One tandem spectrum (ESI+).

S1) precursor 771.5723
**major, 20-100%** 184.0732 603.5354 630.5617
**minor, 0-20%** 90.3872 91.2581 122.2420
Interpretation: Composition C43H81NO8P+; not identified further. Likely class: Glycerophospholipids. The selected precursor is its M+1 isotope peak. Confidence 0.91. Retention time: 14.6 min. Collision energy 30.

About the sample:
Species: Caenorhabditis elegans
Acquired on: Thermo Orbitrap ID-X Tribrid
Study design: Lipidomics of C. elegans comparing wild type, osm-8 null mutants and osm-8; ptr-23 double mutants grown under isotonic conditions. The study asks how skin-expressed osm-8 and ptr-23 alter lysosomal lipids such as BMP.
Sample: medium: NGM plates with OP50, 51 mM NaCl; time: day 1 adult; method: positive mode lipidomics, C18; material: whole worms (day 1 adults); genotype: osm-8(dr170) ptr-23(dr180) double mutant
Data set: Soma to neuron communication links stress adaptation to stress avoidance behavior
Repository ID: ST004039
